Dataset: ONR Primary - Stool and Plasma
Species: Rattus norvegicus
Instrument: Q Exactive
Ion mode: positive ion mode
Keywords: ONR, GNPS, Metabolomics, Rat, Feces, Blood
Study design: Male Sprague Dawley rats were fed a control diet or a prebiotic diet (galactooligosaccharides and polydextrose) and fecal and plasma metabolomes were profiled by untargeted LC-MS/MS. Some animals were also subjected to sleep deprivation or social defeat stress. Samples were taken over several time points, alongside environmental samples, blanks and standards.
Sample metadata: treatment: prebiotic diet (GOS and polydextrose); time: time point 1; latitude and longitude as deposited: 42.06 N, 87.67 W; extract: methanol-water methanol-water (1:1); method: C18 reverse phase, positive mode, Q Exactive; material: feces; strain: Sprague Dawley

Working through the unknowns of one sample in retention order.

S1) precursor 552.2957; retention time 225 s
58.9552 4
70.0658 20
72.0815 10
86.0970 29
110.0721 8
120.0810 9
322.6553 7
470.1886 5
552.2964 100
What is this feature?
By mass alone: 120.0810 C8H10N+, 86.0970 C5H12N+, 72.0815 C4H10N+, 70.0658 C4H8N+. Commonly read as 120.0810 (phenylalanine immonium), 86.0970 (leucine or isoleucine immonium), 70.0658 (proline immonium), though other structures fit.

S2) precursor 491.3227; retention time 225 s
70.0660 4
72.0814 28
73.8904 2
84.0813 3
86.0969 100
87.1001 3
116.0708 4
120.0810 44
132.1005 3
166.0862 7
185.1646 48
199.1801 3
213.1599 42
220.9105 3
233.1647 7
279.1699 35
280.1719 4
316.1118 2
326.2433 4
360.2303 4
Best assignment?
[M+H]+ of C26H42N4O5; a weak lead is CC(C)CC(N)C(=O)NC(CC(C)C)C(=O)NC(C(=O)NC(Cc1ccccc1)C(=O)O)C(C)C or something close to it. Likely class: Polypeptides. (p = 0.53).
Assigned peaks: 72.0814 C4H10N+; 86.0969 C5H12N+; 116.0708 C5H10NO2+; 120.0810 C8H10N+; 166.0862 C9H12NO2+; 185.1646 C10H21N2O+; 213.1599 C11H21N2O2+; 233.1647 C14H21N2O+; 279.1699 C15H23N2O3+; 326.2433 C17H32N3O3+ (loss of C9H11NO2)

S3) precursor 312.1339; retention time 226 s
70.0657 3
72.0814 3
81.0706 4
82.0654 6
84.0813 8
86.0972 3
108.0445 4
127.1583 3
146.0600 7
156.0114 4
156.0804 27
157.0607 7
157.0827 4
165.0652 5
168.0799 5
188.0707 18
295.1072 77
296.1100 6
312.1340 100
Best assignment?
Ion C17H18N3O3+, likely [M+H]+ of C17H17N3O3; structure open. (p = 0.81).
Assigned peaks: 70.0657 C4H8N+; 81.0706 C6H9+; 82.0654 C5H8N+; 84.0813 C5H10N+; 86.0972 C5H12N+; 108.0445 C6H6NO+; 146.0600 C9H8NO+ (loss of C8H10N2O2); 156.0804 C11H10N+ (loss of C6H8N2O3); 157.0607 C6H9N2O3+ (loss of C11H9N); 188.0707 C11H10NO2+ (loss of C6H8N2O); 295.1072 C17H15N2O3+ (loss of NH3); 312.1340 C17H18N3O3+ precursor

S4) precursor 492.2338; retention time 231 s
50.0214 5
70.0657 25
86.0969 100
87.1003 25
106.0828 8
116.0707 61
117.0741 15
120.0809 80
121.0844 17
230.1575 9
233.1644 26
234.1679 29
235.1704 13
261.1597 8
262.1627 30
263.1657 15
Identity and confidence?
By mass alone: 120.0809 C8H10N+, 116.0707 C5H10NO2+, 86.0969 C5H12N+, 70.0657 C4H8N+. Commonly read as 120.0809 (phenylalanine immonium), 86.0969 (leucine or isoleucine immonium), 70.0657 (proline immonium), though other structures fit. Candidate ion formulas, none certain: C25H38N3O3S2+ 0.13.

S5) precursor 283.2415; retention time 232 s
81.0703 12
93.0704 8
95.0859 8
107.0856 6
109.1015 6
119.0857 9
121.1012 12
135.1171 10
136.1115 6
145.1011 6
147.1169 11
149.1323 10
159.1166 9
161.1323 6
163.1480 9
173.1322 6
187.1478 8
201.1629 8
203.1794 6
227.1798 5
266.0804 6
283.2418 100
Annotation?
Mass differences fit C4H8 to 227.1798. By mass alone: 163.1480 C12H19+, 161.1323 C12H17+, 159.1166 C12H15+, 149.1323 C11H17+, 147.1169 C11H15+, 145.1011 C11H13+, 135.1171 C10H15+, 121.1012 C9H13+, 119.0857 C9H11+, 109.1015 C8H13+, 107.0856 C8H11+, 95.0859 C7H11+, 93.0704 C7H9+, 81.0703 C6H9+.

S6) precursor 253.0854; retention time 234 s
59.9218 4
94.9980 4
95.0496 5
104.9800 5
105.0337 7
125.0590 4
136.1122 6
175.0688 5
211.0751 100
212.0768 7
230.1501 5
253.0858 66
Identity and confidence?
Mass differences fit C2H2O to 211.0751. Candidate ion formulas, none certain: C16H13O3+ 0.84; C8H17N2O5S+ 0.09. If C16H13O3+: fragment formulas: 211.0751 C14H11O2+, 105.0337 C7H5O+, 95.0496 C6H7O+.

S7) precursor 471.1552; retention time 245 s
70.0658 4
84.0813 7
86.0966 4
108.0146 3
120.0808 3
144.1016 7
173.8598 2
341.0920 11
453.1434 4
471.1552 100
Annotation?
By mass alone: 120.0808 C8H10N+, 86.0966 C5H12N+, 84.0813 C5H10N+, 70.0658 C4H8N+. Commonly read as 120.0808 (phenylalanine immonium), 86.0966 (leucine or isoleucine immonium), 84.0813 (lysine or pipecolate immonium), though other structures fit.

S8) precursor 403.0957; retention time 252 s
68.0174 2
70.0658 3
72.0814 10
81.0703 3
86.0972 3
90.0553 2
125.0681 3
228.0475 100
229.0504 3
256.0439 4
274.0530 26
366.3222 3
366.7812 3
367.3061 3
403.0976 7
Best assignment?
Candidate ion formulas, none certain: C19H19N2O6S+ 0.72. Top candidate: [M+H]+ of C19H18N2O6S. If C19H19N2O6S+: assigned ions: 274.0530 C14H12NO3S+, 256.0439 C14H10NO2S+, 228.0475 C13H10NOS+, 72.0814 C4H10N+.

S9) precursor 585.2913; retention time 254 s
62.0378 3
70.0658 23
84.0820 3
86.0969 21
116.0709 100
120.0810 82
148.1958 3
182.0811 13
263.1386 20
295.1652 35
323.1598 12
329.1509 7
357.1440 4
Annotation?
Ion C30H41N4O8+, likely [M+H]+ of C30H40N4O8; structure open. Likely class: Carboxylic acids and derivatives. (p = 0.88).
Assigned peaks: 70.0658 C4H8N+; 86.0969 C5H12N+; 116.0709 C5H10NO2+; 120.0810 C8H10N+; 182.0811 C9H12NO3+; 263.1386 C14H19N2O3+; 295.1652 C15H23N2O4+; 323.1598 C16H23N2O5+; 329.1509 C18H21N2O4+; 357.1440 C19H21N2O5+

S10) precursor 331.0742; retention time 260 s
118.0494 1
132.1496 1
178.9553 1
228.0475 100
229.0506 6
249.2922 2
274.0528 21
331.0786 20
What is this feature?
Tentative composition C16H15N2O4S+. Likely class: Carboxylic acids and derivatives. (p = 0.70).
Assigned peaks: 228.0475 C13H10NOS+ (loss of C3H5NO3); 274.0528 C14H12NO3S+ (loss of C2H3NO); 331.0786 C16H15N2O4S+ precursor
Chance of each structure for C16H14N2O4S [M+H]+: CC(C(=O)NCC(=O)O)c1ccc2oc(-c3cccs3)nc2c1 (in silico) (0.12); none of these (0.88)

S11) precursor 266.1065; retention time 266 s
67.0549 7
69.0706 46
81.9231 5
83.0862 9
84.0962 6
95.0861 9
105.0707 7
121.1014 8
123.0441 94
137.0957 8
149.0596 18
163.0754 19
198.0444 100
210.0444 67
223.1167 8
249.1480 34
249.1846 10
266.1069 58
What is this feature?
Ion C11H16N5OS+, likely [M+H]+ of C11H15N5OS; structure open. Likely class: Imidazopyrimidines. This scan alone may not settle the call. (p = 0.91).
Assigned peaks: 67.0549 C5H7+ (loss of C6H9N5OS); 69.0706 C5H9+ (loss of C6H7N5OS); 83.0862 C6H11+ (loss of C5H5N5OS); 95.0861 C7H11+ (loss of C4H5N5OS); 105.0707 C8H9+ (loss of C3H7N5OS); 149.0596 C7H7N3O+•; 163.0754 C8H9N3O+•; 198.0444 C6H8N5OS+ (loss of C5H8); 210.0444 C7H8N5OS+ (loss of C4H8); 266.1069 C11H16N5OS+ precursor
Chance of each structure for C11H15N5OS [M+H]+: CSc1nc(NCC=C(C)C)c2[nH]c(=O)[nH]c2n1 (in silico) (0.13); none of these (0.87)

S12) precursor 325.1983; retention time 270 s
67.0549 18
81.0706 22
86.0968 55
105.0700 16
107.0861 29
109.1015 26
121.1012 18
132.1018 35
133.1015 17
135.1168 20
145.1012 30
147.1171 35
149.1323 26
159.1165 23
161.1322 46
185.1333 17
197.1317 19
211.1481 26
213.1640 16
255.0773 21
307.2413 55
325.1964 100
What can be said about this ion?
By mass alone: 161.1322 C12H17+, 149.1323 C11H17+, 147.1171 C11H15+, 145.1012 C11H13+, 135.1168 C10H15+, 133.1015 C10H13+, 121.1012 C9H13+, 109.1015 C8H13+, 107.0861 C8H11+, 105.0700 C8H9+, 86.0968 C5H12N+, 81.0706 C6H9+, 67.0549 C5H7+. Commonly read as 86.0968 (leucine or isoleucine immonium), though other structures fit.

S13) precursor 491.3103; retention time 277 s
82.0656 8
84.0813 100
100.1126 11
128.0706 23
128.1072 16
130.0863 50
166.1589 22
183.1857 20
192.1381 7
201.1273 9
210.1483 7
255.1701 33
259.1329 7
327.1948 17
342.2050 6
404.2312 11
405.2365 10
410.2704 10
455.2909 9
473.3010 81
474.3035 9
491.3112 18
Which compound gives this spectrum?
Tentative composition C27H43N2O6+. (p = 0.77).
Assigned peaks: 82.0656 C5H8N+; 84.0813 C5H10N+; 100.1126 C6H14N+; 128.0706 C6H10NO2+; 128.1072 C7H14NO+; 130.0863 C6H12NO2+; 166.1589 C11H20N+; 183.1857 C11H23N2+; 192.1381 C12H18NO+; 201.1273 C14H17O+; 255.1701 C13H23N2O3+; 259.1329 C16H19O3+; 404.2312 C22H32N2O5+•; 410.2704 C26H36NO3+ (loss of CH7NO3); 455.2909 C27H39N2O4+ (loss of 2 H2O); 473.3010 C27H41N2O5+ (loss of H2O); 491.3112 C27H43N2O6+ precursor

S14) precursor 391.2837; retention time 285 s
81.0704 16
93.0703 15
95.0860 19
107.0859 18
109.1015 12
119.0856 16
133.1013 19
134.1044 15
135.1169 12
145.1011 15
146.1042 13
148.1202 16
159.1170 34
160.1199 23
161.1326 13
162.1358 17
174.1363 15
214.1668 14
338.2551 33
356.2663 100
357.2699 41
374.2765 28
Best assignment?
Tentative composition C24H39O4+. Some main peaks are unassigned, so the spectrum may be mixed.

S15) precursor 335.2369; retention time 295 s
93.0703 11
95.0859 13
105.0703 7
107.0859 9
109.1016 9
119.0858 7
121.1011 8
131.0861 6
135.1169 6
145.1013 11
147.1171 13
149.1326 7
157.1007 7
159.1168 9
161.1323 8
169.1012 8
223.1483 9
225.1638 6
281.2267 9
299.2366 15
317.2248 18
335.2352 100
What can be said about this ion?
By mass alone: 169.1012 C13H13+, 161.1323 C12H17+, 159.1168 C12H15+, 149.1326 C11H17+, 147.1171 C11H15+, 145.1013 C11H13+, 135.1169 C10H15+, 131.0861 C10H11+, 121.1011 C9H13+, 119.0858 C9H11+, 109.1016 C8H13+, 107.0859 C8H11+, 105.0703 C8H9+, 95.0859 C7H11+, 93.0703 C7H9+.

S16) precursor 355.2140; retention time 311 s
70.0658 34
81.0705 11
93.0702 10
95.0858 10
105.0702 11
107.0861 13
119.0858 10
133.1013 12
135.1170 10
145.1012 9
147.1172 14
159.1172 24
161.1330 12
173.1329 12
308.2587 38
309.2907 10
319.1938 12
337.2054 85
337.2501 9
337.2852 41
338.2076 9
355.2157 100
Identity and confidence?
Mass differences fit H2O to 337.2054, 2 H2O to 319.1938. By mass alone: 173.1329 C13H17+, 161.1330 C12H17+, 159.1172 C12H15+, 147.1172 C11H15+, 145.1012 C11H13+, 135.1170 C10H15+, 133.1013 C10H13+, 119.0858 C9H11+, 107.0861 C8H11+, 105.0702 C8H9+, 95.0858 C7H11+, 93.0702 C7H9+, 81.0705 C6H9+, 70.0658 C4H8N+. Commonly read as 70.0658 (proline immonium), though other structures fit.

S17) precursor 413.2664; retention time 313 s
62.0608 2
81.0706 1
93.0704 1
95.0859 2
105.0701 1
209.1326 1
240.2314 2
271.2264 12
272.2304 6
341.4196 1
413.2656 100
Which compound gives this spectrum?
Tentative composition C24H38NaO4+. This scan alone may not settle the call. (p = 0.87).
Assigned peaks: 81.0706 C6H9+; 93.0704 C7H9+; 95.0859 C7H11+; 105.0701 C8H9+; 209.1326 C16H17+; 271.2264 C16H31O3+ (loss of C8H7NaO); 413.2656 C24H38NaO4+ precursor
Chance of each structure for C24H38O4 [M+Na]+: 12-Ketolithocholic acid, CC(CCC(=O)O)C1CCC2C3CCC4CC(O)CCC4(C)C3CC(=O)C12C (0.15); 3a,7k-chenodeoxy-cholic-acid, CC(CCC(=O)O)C1CCC2C3C(=O)CC4CC(O)CCC4(C)C3CCC12C (0.07); CC(CCC(=O)O)C1CCC2C3CC(=O)C4CC(O)CCC4(C)C3CCC12C (0.05); COC(=O)CC(C)C1CCC2C3C(O)CC4CC(=O)CCC4(C)C3CCC12C (0.03); none of these (0.70)

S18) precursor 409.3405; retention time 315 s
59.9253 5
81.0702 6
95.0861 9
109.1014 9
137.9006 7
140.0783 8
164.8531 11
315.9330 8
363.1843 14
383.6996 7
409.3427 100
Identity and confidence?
Tentative composition C22H46N2NaO3+. This ion alone may not settle the call.

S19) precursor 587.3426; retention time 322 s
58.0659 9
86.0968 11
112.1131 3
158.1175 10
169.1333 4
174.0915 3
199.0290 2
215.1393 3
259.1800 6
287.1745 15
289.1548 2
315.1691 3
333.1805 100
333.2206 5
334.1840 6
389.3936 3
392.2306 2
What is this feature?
By mass alone: 86.0968 C5H12N+, 58.0659 C3H8N+.

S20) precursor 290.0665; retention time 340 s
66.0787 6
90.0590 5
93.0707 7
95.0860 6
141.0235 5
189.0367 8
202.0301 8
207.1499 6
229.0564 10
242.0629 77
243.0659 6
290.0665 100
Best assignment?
Mass differences fit CH4S to 242.0629. By mass alone: 93.0707 C7H9+.

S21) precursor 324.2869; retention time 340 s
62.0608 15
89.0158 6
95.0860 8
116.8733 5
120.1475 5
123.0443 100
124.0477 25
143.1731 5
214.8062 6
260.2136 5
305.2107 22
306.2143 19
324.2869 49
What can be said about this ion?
Composition C18H39NNaO2+; not identified further. This ion alone may not settle the call.

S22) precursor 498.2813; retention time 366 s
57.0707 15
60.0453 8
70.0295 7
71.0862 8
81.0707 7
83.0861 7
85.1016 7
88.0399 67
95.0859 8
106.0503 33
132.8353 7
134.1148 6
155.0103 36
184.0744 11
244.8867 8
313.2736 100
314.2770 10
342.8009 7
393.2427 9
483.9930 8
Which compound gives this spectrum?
Tentatively the lipid LPS 16:0 (C22H44NO9P, [M+H]+). (p = 0.53).
Assigned peaks: 57.0707 C4H9+; 60.0453 C2H6NO+; 70.0295 C3H4NO+; 71.0862 C5H11+; 81.0707 C6H9+; 83.0861 C6H11+; 85.1016 C6H13+; 88.0399 C3H6NO2+; 95.0859 C7H11+; 106.0503 C3H8NO3+; 155.0103 C3H8O5P+; 184.0744 C5H15NO4P+; 313.2736 C19H37O3+ (loss of C3H8NO6P)
